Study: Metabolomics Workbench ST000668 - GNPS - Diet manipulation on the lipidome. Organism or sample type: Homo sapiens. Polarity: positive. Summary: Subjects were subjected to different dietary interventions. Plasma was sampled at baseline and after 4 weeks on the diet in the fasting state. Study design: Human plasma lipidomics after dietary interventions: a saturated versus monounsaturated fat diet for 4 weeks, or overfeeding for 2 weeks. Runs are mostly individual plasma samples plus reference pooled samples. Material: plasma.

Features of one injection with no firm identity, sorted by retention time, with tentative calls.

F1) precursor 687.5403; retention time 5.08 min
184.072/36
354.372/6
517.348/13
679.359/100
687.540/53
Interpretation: Peaks explained: 354.372 C23H48NO+, 184.072 C5H15NO4P+. Tentative composition C38H76N2O6P+.

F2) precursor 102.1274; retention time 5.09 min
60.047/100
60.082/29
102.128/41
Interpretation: Tentative composition C6H16N+. Much of the strong signal is not assigned to this ion.

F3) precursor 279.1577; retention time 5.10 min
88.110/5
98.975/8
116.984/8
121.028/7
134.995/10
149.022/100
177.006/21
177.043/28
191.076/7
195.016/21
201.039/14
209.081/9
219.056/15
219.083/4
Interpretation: Likely formula C16H22O4 ([M+H]+, ion C16H23O4+).

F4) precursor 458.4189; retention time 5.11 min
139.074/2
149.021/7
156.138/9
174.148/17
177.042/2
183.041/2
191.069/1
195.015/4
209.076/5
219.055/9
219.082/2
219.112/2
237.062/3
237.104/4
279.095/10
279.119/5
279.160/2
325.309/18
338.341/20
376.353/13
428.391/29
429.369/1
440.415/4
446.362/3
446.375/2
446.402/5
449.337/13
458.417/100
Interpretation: Ion formula C27H56NO4+; adduct and structure open. This scan alone may not settle the call.

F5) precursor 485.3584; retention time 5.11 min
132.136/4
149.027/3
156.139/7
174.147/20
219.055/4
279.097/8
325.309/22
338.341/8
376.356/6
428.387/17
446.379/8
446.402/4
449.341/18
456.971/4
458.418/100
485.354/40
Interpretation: Tentative composition C29H50NaO4+. Another ion of the same compound would help confirm this. Much of the strong signal is not assigned to this ion.

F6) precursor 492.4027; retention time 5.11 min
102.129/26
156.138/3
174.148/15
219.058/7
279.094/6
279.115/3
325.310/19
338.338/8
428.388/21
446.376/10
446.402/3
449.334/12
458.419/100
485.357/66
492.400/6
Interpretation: Tentative composition C30H54NO4+. This scan alone may not settle the call. Much of the strong signal is not assigned to this ion.

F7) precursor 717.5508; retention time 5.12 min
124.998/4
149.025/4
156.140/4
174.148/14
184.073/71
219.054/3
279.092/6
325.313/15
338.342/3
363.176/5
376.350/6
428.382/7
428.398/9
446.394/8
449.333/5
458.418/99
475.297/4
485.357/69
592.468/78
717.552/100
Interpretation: Tentative composition C39H78N2O7P+. Estimated probability 0.56.

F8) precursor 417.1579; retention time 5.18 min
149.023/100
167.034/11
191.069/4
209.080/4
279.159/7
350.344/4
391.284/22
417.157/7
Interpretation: Tentative composition C19H31O6P2+. This scan alone may not settle the call. Estimated probability 0.70.
Possible structures for C19H30O6P2 [M+H]+ (probability): CC(C)(C)c1ccc(OP2OCC3(COP(O)OC3)CO2)c(C(C)(C)C)c1, p=0.25 | not listed, p=0.75

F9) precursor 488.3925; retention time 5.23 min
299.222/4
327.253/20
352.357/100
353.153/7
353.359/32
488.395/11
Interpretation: Ion formula C27H54NO6+; adduct and structure open. Likely class: Glycerolipids. This scan alone may not settle the call. Estimated probability 0.94.

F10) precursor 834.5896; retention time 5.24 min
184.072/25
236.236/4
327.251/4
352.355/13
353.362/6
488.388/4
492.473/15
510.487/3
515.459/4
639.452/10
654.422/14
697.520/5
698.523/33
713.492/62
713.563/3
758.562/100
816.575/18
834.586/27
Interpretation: Probably Hex2Cer 32:1;O2, C44H83NO13, as [M+H]+. Estimated probability 0.71.

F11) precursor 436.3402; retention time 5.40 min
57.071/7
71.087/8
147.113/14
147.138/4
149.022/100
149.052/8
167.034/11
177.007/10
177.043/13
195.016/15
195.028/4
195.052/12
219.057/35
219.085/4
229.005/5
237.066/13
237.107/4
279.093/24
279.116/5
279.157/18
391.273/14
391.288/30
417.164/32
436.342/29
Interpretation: Ion formula C26H46NO4+; adduct and structure open. This scan alone may not settle the call.

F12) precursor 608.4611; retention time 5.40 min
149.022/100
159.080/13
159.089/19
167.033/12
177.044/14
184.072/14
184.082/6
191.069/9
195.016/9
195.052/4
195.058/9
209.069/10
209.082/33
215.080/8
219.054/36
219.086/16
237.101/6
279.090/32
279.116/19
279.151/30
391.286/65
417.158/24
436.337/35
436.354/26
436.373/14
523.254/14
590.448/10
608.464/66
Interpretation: Ion formula C32H67NO7P+; adduct and structure open. This scan alone may not settle the call.

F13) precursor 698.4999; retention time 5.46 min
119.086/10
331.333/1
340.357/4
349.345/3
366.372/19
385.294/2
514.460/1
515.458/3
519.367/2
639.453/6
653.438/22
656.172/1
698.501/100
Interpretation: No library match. Tentative formulas, best first: C42H68NO7+ (88% of fragment height). Neutral losses: C2H7N to 653.438. By mass alone: 119.086 C9H11+.

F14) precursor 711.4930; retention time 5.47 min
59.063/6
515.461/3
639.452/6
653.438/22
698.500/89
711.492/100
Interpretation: Tentative composition C42H67N2O7+. Another ion of the same compound would help confirm this.

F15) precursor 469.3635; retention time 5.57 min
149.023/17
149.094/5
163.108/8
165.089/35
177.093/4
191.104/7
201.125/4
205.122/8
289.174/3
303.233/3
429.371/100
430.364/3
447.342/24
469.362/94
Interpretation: Peaks explained: 205.122 C13H17O2+, 191.104 C10H16NaO2+, 165.089 C10H13O2+, 163.108 C9H16NaO+. Likely formula C29H50O3 ([M+Na]+, ion C29H50NaO3+). Estimated probability 0.83.
Possible structures for C29H50O3 [M+Na]+ (probability): Cc1c(O)c(C)c2c(c1CO)OC(C)(CCCC(C)CCCC(C)CCCC(C)C)CC2, p=0.15 | 13-hydroxy-alpha-tocopherol, Cc1c(C)c2c(c(C)c1O)CCC(C)(CCCC(C)CCCC(C)CCCC(C)CO)O2, p=0.10 | Tocopherylquinone, CC1=C(C)C(=O)C(CCC(C)(O)CCCC(C)CCCC(C)CCCC(C)C)=C(C)C1=O, p=0.09 | Cc1c(C)c2c(c(C)c1O)CCC(C)(CCCC(C)CCCC(C)CCCC(C)(C)O)O2, p=0.07 | not listed, p=0.59

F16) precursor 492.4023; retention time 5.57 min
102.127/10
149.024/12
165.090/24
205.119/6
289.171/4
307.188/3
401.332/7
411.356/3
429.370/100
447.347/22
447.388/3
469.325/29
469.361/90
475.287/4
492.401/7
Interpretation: Likely formula C30H50O4 ([M+NH4]+, ion C30H54NO4+). This scan alone may not settle the call. Estimated probability 0.78.

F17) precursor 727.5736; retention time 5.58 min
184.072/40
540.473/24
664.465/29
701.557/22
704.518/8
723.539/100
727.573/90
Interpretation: Tentative composition C41H80N2O6P+. This scan alone may not settle the call.

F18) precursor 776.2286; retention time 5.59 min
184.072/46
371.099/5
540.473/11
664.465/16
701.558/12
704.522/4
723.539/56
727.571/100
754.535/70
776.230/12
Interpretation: Likely siloxane background ion. This scan alone may not settle the call. Estimated probability 0.93.

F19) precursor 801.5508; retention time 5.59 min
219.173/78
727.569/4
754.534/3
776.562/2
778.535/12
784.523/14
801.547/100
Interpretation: Main product ions: 784.523 C48H70N3O6+, 219.173 C15H23O+. [M+NH4]+ of C48H69N3O6; best candidate, uncertain: Irganox 3114, CC(C)(C)c1cc(Cn2c(=O)n(Cc3cc(C(C)(C)C)c(O)c(C(C)(C)C)c3)c(=O)n(Cc3cc(C(C)(C)C)c(O)c(C(C)(C)C)c3)c2=O)cc(C(C)(C)C)c1O. Likely class: Benzene and substituted derivatives. Estimated probability 0.63.
Possible structures for C48H69N3O6 [M+NH4]+ (probability): Irganox 3114, CC(C)(C)c1cc(Cn2c(=O)n(Cc3cc(C(C)(C)C)c(O)c(C(C)(C)C)c3)c(=O)n(Cc3cc(C(C)(C)C)c(O)c(C(C)(C)C)c3)c2=O)cc(C(C)(C)C)c1O, p=0.63 | not listed, p=0.37
